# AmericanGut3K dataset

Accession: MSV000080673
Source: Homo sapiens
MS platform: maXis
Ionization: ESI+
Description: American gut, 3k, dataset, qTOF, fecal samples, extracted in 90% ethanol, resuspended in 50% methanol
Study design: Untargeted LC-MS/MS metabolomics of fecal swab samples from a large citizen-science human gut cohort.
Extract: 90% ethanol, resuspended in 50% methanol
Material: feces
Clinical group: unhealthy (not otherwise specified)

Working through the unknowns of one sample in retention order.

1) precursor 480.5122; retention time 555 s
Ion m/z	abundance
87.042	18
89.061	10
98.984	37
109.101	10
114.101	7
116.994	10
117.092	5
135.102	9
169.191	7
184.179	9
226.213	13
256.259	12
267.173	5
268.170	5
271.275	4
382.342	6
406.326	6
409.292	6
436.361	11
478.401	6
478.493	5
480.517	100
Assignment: Low-mass fragments fit 135.102 C6H15O3+, 117.092 C6H13O2+, 109.101 C8H13+.

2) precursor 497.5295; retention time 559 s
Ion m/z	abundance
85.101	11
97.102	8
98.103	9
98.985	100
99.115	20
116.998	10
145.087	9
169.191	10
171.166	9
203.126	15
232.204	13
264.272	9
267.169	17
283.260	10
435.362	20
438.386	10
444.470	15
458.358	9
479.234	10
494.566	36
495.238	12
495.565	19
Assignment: Low-mass fragments fit 85.101 C6H13+.

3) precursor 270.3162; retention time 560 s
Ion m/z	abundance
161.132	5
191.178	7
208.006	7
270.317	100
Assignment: Ion formula probably C18H40N+.

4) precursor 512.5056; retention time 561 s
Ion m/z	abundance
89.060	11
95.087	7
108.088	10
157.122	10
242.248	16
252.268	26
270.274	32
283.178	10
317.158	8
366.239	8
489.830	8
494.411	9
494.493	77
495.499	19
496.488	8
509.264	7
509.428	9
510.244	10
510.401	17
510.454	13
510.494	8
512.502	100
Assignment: Likely formula C32H65NO3 ([M+H]+, ion C32H66NO3+). Likely class: Sphingolipids. Estimated probability 0.83.
Fragment ions: 512.502: C32H66NO3+ precursor | 494.493: C32H64NO2+ (loss of H2O) | 252.268: C17H34N+ | 242.248: C15H32NO+ | 157.122: C9H17O2+

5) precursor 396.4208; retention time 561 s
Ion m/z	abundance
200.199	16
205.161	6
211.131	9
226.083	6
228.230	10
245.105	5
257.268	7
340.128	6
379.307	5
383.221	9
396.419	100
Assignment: Ion formula probably C26H54NO+.

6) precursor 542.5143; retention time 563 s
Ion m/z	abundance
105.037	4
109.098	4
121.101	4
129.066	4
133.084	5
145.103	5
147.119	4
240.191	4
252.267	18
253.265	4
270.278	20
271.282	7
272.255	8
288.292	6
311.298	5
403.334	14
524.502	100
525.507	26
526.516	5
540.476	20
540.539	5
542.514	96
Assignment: Likely the lipid Cer 33:0;O3 (C33H67NO4, [M+H]+). This scan alone may not settle the call. Estimated probability 0.70.
Fragment ions: 542.514: C33H68NO4+ precursor | 524.502: C33H66NO3+ (loss of H2O) | 270.278: C17H36NO+ | 252.267: C17H34N+ | 121.101: C9H13+

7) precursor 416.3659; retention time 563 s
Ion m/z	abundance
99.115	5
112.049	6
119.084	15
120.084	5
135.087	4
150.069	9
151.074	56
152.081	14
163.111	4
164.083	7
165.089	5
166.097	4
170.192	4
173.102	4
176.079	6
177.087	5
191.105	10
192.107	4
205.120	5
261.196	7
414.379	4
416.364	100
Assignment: Low-mass fragments fit 173.102 C6H13N4O2+, 119.084 C9H11+, 112.049 C4H6N3O+.

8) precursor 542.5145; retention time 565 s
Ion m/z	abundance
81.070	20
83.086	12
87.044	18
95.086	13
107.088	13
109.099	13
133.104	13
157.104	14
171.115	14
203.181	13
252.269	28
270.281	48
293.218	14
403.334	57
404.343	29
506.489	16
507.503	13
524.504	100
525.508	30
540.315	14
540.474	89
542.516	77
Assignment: Likely the lipid Cer 33:0;O3 (C33H67NO4, [M+H]+).

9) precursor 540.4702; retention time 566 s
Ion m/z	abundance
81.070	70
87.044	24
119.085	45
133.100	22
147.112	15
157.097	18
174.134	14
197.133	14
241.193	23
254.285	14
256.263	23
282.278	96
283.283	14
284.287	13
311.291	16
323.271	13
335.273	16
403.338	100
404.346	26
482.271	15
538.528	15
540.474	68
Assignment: Low-mass fragments fit 147.112 C6H15N2O2+, 119.085 C9H11+, 87.044 C4H7O2+, 81.070 C6H9+.

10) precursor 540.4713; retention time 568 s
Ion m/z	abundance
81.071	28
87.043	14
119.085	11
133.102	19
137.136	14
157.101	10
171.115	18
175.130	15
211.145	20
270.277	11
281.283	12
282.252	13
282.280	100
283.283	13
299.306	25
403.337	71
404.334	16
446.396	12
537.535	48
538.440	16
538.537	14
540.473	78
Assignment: Low-mass fragments fit 157.101 C12H13+, 119.085 C9H11+, 87.043 C4H7O2+.

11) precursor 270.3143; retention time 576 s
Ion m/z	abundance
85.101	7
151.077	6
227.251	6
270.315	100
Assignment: The ion is C18H40N+.

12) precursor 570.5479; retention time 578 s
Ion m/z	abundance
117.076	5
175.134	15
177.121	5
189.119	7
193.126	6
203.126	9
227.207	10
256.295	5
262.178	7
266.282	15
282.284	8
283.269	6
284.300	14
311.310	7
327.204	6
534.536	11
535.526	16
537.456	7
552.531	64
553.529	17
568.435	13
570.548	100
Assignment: The ion is C35H72NO4+. This scan alone may not settle the call.

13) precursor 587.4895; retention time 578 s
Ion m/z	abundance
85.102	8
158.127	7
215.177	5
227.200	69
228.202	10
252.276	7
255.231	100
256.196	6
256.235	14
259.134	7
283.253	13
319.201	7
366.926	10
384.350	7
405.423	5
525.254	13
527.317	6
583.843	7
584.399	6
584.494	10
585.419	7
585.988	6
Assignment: Ion formula probably C34H67O7+. Estimated probability 0.63.
Fragment ions: 255.231: C16H31O2+ | 227.200: C14H27O2+ | 85.102: C6H13+

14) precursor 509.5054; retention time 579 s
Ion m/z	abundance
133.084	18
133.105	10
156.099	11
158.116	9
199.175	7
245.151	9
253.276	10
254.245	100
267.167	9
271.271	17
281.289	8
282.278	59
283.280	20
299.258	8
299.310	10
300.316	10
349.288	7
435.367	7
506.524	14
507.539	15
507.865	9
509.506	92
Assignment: The ion is C32H65N2O2+. This scan alone may not settle the call.

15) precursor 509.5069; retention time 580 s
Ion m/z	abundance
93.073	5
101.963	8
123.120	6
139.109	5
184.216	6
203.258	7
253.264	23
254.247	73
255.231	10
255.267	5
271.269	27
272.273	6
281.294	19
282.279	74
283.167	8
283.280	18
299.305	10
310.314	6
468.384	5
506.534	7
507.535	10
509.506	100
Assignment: Ion formula probably C32H65N2O2+. This scan alone may not settle the call. Estimated probability 0.74.
Fragment ions: 509.506: C32H65N2O2+ precursor | 299.305: C18H39N2O+ | 282.279: C18H36NO+ | 281.294: C18H37N2+ | 255.231: C16H31O2+ | 254.247: C16H32NO+ | 253.264: C16H33N2+

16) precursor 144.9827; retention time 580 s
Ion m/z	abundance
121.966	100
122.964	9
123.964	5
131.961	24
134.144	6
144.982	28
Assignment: Reads as inorganic or metal-containing ion. Estimated probability 0.80.

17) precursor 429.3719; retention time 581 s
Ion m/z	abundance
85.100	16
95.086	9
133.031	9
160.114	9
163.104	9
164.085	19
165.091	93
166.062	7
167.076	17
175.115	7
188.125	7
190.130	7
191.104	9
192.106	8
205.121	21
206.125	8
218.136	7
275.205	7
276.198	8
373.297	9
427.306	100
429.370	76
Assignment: The ion is C29H49O2+.

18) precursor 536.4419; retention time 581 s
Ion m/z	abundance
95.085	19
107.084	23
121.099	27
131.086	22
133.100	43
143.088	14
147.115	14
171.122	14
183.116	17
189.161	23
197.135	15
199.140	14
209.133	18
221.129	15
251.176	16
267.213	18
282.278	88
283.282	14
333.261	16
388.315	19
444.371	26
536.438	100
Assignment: Low-mass fragments fit 131.086 C10H11+, 95.085 C7H11+.

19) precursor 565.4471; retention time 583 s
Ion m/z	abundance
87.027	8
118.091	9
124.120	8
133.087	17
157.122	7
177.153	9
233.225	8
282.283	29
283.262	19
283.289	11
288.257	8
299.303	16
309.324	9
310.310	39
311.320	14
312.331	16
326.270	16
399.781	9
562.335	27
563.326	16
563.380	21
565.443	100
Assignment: Ion formula probably C32H62NaO6+. This ion alone may not settle the call. Much of the strong signal is not assigned to this ion.

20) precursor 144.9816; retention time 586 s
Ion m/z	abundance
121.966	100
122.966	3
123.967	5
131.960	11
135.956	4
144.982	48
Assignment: Reads as inorganic or metal-containing ion. Estimated probability 0.80.

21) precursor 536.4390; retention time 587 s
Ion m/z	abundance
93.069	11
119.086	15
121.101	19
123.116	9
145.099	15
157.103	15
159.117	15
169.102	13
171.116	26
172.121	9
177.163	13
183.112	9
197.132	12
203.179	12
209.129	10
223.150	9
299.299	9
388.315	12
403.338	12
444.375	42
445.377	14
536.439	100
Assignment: Low-mass fragments fit 171.116 C13H15+, 169.102 C13H13+, 159.117 C12H15+, 121.101 C9H13+, 119.086 C9H11+, 93.069 C7H9+.

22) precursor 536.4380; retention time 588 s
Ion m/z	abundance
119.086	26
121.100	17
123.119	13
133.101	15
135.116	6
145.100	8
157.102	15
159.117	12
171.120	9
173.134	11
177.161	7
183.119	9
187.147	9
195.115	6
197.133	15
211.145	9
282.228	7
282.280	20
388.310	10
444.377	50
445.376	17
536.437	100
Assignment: Neutral losses: C3H9NO2 to 445.376. Low-mass fragments fit 159.117 C12H15+, 157.102 C12H13+, 121.100 C9H13+, 119.086 C9H11+.
